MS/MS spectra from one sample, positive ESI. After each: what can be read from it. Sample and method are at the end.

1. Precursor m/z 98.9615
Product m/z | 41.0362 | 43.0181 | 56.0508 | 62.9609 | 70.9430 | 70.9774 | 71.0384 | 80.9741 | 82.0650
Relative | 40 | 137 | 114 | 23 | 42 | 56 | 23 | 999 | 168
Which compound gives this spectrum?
Likely inorganic or metal-containing ion.

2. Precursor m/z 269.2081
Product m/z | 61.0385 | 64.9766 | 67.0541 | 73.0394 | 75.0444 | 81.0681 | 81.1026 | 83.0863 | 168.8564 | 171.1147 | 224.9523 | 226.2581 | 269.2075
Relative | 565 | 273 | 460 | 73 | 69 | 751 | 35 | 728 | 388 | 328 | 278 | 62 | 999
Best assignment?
Low-mass fragments fit 75.0444 C3H7O2+, 67.0541 C5H7+.

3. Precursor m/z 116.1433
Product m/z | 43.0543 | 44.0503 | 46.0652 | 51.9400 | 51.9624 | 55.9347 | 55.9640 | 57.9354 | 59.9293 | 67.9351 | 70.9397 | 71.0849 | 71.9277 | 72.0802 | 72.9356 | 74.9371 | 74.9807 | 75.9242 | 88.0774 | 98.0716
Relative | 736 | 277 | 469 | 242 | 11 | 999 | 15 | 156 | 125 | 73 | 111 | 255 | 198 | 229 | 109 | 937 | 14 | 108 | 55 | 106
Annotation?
Ion C7H18N+, likely [M+H]+ of C7H17N; structure open. Much of the strong signal is not assigned to this ion.

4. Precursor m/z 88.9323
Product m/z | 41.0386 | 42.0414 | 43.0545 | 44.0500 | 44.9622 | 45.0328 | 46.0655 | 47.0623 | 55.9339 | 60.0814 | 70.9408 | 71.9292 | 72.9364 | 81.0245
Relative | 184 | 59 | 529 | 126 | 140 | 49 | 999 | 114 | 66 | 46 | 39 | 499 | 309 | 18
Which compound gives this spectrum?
Probably not a sample metabolite as such: iron adduct ion, FeHO2+.

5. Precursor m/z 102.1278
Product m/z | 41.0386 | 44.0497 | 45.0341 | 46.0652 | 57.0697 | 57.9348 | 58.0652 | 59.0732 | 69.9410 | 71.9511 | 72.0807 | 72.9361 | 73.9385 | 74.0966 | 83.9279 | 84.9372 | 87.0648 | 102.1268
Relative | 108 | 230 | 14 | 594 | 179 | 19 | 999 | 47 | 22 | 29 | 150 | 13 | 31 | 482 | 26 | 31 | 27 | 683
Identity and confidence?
Likely Triethylamine, CCN(CC)CC (C6H15N, [M+H]+). Class: Organonitrogen compounds.
Assigned peaks: 41.0386 = C3H5+ loss of C3H11N | 44.0497 = C2H6N+ loss of C4H10 | 46.0652 = C2H8N+ loss of C4H8 | 57.0697 = C4H9+ loss of C2H7N | 58.0652 = C3H8N+ loss of C3H8 | 72.0807 = C4H10N+ loss of C2H6 | 74.0966 = C4H12N+ loss of C2H4 | 102.1268 = C6H16N+ precursor
Possible structures for C6H15N [M+H]+ (probability): 80% Triethylamine, CCN(CC)CC | 20% something else

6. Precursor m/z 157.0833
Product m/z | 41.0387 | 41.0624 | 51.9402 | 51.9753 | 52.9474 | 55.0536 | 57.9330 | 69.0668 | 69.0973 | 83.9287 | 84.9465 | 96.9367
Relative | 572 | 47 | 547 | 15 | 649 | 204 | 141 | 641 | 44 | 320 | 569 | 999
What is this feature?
Likely inorganic or metal-containing ion. A better scan would help confirm this.

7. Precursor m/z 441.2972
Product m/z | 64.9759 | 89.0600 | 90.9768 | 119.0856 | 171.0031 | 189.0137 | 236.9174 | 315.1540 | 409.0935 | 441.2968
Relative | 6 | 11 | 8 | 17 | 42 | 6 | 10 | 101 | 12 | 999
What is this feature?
Low-mass fragments fit 119.0856 C9H11+, 89.0600 C4H9O2+.

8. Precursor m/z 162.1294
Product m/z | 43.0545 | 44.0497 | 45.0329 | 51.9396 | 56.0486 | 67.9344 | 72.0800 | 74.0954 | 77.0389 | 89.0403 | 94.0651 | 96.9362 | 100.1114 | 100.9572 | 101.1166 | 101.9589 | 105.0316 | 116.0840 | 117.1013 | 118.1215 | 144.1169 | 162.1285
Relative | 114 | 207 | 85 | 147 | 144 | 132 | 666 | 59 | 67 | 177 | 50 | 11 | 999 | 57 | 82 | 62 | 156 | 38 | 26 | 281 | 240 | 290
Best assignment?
Low-mass fragments fit 100.1114 C6H14N+, 77.0389 C6H5+, 74.0954 C4H12N+, 72.0800 C4H10N+, 44.0497 C2H6N+, 43.0545 C3H7+.

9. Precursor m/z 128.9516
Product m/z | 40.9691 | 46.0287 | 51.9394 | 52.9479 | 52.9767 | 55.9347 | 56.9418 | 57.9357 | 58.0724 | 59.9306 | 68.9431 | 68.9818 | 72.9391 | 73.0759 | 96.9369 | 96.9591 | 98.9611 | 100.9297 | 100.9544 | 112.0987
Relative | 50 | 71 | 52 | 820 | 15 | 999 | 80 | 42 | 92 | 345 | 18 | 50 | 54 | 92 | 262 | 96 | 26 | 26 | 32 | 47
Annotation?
Likely inorganic or metal-containing ion.

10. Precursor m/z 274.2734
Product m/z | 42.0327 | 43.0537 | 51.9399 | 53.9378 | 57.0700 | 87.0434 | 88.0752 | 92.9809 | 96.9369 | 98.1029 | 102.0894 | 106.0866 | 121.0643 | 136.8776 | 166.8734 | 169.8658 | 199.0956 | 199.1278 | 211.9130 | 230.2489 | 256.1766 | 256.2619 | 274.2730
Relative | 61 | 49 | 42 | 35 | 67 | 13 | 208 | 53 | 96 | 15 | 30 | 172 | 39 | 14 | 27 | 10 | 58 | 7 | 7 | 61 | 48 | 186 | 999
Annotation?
Tentatively Lauryldiethanolamine, CCCCCCCCCCCCN(CCO)CCO or a related isomer (C16H35NO2, [M+H]+). Class: Organonitrogen compounds.
Assigned peaks: 42.0327 = C2H4N+ | 43.0537 = C3H7+ | 57.0700 = C4H9+ | 87.0434 = C4H7O2+ | 88.0752 = C4H10NO+ | 106.0866 = C4H12NO2+ | 256.2619 = C16H34NO+ loss of H2O | 274.2730 = C16H36NO2+ precursor
Possible structures (probability): 33% Lauryldiethanolamine, CCCCCCCCCCCCN(CCO)CCO as [M+H]+ | 6% Palmitic acid, CCCCCCCCCCCCCCCC(=O)O as [M+NH4]+ | 61% something else

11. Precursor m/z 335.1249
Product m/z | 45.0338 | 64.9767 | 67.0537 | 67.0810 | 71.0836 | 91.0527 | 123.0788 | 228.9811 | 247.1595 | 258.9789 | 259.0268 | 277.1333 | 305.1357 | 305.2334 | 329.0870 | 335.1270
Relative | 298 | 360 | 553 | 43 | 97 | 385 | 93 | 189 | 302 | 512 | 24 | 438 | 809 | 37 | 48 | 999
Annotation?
Low-mass fragments fit 67.0537 C5H7+, 45.0338 C2H5O+.

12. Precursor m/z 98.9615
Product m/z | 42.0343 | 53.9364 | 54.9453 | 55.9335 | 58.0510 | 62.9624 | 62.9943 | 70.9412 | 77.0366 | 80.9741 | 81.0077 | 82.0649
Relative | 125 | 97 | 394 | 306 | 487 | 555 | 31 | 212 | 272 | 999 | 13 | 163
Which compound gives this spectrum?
Likely inorganic or metal-containing ion.

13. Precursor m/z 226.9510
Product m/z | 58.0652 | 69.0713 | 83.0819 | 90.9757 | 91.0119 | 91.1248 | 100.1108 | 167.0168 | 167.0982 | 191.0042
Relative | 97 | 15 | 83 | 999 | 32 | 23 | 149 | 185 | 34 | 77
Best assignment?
Unassigned.

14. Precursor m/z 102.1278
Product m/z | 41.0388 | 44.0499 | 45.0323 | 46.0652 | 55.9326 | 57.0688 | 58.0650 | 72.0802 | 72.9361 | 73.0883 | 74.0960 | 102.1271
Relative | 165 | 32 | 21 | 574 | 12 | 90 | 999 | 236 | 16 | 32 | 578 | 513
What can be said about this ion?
Likely Triethylamine, CCN(CC)CC (C6H15N, [M+H]+). Class: Organonitrogen compounds.
Assigned peaks: 41.0388 = C3H5+ loss of C3H11N | 46.0652 = C2H8N+ loss of C4H8 | 57.0688 = C4H9+ loss of C2H7N | 58.0650 = C3H8N+ loss of C3H8 | 72.0802 = C4H10N+ loss of C2H6 | 74.0960 = C4H12N+ loss of C2H4 | 102.1271 = C6H16N+ precursor
Possible structures for C6H15N [M+H]+ (probability): 80% Triethylamine, CCN(CC)CC | 20% something else

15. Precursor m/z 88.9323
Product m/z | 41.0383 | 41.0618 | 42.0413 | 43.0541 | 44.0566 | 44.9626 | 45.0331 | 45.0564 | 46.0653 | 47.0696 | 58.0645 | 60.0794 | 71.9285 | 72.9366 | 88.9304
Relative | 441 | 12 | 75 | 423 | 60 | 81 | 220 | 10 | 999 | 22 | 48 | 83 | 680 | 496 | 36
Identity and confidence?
Probably not a sample metabolite as such: iron adduct ion, FeHO2+.

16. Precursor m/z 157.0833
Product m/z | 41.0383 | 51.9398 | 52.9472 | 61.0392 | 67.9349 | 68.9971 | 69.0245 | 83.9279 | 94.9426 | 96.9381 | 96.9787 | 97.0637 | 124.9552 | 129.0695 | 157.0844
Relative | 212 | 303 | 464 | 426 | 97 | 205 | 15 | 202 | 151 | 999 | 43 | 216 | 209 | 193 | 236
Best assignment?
Likely inorganic or metal-containing ion.

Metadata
Source: Homo sapiens
MS platform: 6545 Q-TOF LC/MS
Project: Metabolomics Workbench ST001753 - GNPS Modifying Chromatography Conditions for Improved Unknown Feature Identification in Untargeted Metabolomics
